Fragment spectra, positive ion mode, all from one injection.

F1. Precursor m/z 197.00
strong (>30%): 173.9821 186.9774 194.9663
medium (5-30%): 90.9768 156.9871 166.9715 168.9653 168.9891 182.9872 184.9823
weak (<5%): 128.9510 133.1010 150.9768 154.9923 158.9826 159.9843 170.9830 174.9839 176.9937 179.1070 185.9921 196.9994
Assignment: Reads as inorganic or metal-containing ion. Estimated probability 0.80. Retention time: 0.8 min.

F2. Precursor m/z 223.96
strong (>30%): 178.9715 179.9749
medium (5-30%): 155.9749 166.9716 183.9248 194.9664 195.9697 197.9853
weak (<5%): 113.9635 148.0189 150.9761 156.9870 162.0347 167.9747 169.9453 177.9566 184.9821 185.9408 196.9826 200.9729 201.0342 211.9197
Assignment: Reads as inorganic or metal-containing ion. Estimated probability 0.80. Retention time: 0.8 min.

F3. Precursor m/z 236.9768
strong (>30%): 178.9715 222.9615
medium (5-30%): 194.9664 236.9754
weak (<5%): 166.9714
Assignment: Reads as inorganic or metal-containing ion. Estimated probability 0.80. Retention time: 0.8 min.

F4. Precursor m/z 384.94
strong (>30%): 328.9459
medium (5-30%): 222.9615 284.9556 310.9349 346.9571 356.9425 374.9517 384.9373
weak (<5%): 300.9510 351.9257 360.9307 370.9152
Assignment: Reads as inorganic or metal-containing ion. Estimated probability 0.80. Retention time: 0.8 min.

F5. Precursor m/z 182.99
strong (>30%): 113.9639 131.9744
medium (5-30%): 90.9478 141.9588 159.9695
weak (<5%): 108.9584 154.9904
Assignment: Reads as inorganic or metal-containing ion. Estimated probability 0.80. Retention time: 0.8 min.

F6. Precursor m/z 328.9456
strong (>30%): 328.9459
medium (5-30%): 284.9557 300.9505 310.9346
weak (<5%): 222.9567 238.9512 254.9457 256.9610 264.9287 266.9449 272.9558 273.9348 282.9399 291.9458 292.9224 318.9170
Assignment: Reads as inorganic or metal-containing ion. Estimated probability 0.80. Retention time: 0.8 min.

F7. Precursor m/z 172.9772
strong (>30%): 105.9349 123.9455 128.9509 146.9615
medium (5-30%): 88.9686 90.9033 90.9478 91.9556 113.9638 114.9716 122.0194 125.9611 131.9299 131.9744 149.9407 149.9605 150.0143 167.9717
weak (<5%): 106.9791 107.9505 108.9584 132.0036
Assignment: Reads as inorganic or metal-containing ion. Estimated probability 0.80. Retention time: 0.8 min.

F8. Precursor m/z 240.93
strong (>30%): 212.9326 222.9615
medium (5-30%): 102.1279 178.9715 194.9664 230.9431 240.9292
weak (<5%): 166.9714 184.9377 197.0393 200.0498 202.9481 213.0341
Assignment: Reads as inorganic or metal-containing ion. Estimated probability 0.80. Retention time: 0.8 min.

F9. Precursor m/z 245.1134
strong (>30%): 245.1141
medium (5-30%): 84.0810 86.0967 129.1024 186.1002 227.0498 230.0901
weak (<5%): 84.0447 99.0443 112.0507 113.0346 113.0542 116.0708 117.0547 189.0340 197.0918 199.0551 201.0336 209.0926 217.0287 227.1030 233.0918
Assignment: By mass alone: 129.1024 C6H13N2O+, 117.0547 C5H9O3+, 116.0708 C5H10NO2+, 113.0346 C4H5N2O2+, 112.0507 C4H6N3O+, 99.0443 C5H7O2+, 86.0967 C5H12N+, 84.0810 C5H10N+, 84.0447 C4H6NO+. Possible markers: 86.0967 (leucine or isoleucine immonium), 84.0810 (lysine or pipecolate immonium). Retention time: 0.8 min.

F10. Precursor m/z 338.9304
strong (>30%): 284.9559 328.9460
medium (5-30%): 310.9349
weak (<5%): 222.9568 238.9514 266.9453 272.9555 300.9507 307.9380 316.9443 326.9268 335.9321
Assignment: Reads as inorganic or metal-containing ion. Estimated probability 0.80. Retention time: 0.9 min.

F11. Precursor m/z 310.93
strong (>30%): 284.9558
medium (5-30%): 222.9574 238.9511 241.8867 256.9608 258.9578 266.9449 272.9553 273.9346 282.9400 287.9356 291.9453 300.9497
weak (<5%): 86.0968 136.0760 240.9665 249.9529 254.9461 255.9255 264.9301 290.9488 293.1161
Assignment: Reads as inorganic or metal-containing ion. Estimated probability 0.80. Retention time: 0.9 min.

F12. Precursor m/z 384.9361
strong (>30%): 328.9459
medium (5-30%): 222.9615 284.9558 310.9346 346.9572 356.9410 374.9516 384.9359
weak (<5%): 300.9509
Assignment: Reads as inorganic or metal-containing ion. Estimated probability 0.80. Retention time: 0.9 min.

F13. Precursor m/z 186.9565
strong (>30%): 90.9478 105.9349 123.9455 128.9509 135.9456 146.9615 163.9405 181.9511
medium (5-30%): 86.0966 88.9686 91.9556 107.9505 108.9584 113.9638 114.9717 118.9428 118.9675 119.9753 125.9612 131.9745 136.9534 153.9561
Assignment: Reads as inorganic or metal-containing ion. Estimated probability 0.80. Retention time: 0.9 min.

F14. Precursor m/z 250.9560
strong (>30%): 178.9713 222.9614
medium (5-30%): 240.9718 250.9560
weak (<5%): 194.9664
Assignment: Reads as inorganic or metal-containing ion. Estimated probability 0.80. Retention time: 1.0 min.

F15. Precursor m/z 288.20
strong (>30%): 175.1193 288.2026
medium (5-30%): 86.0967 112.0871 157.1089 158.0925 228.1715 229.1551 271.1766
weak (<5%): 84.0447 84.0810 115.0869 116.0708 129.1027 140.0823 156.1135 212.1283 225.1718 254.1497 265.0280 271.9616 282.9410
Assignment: By mass alone: 116.0708 C5H10NO2+, 86.0967 C5H12N+, 84.0810 C5H10N+, 84.0447 C4H6NO+. Possible markers: 86.0967 (leucine or isoleucine immonium). Retention time: 1.0 min.

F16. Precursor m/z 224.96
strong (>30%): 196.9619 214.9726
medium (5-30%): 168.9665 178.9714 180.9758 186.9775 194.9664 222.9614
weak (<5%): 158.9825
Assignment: Reads as inorganic or metal-containing ion. Estimated probability 0.80. Retention time: 1.0 min.

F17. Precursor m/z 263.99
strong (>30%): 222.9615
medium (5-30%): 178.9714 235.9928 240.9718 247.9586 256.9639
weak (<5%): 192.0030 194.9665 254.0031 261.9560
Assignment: Reads as inorganic or metal-containing ion. Estimated probability 0.80. Retention time: 1.0 min.

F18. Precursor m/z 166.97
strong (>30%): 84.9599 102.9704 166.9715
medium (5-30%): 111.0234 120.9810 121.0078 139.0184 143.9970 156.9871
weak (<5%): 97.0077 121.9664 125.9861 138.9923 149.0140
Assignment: Reads as inorganic or metal-containing ion. Estimated probability 0.80. Retention time: 1.0 min.

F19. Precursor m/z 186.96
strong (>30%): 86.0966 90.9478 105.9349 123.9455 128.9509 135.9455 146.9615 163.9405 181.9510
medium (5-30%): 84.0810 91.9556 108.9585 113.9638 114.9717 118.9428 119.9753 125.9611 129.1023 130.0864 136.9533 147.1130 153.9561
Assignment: Reads as inorganic or metal-containing ion. Estimated probability 0.80. Retention time: 1.0 min.

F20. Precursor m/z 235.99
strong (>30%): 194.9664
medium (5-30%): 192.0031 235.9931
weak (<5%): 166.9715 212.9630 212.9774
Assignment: Reads as inorganic or metal-containing ion. Estimated probability 0.80. Retention time: 1.1 min.

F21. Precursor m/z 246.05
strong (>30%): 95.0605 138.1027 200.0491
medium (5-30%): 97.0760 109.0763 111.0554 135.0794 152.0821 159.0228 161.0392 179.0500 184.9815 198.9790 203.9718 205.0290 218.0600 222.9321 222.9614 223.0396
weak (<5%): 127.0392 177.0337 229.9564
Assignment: By mass alone: 111.0554 C5H7N2O+, 95.0605 C5H7N2+. Retention time: 1.1 min.

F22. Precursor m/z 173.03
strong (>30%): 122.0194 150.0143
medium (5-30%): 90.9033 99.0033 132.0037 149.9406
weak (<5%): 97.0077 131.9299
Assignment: Reads as inorganic or metal-containing ion. This scan alone may not settle the call. Estimated probability 0.77. Retention time: 1.1 min.

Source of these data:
Species named by the depositors: Pseudonitzschia
Acquired on: Q-Exactive
Extract: unfiltered
Setting: coastal seawater site
Material: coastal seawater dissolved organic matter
Title: Pseudonitzschia Metabolomes
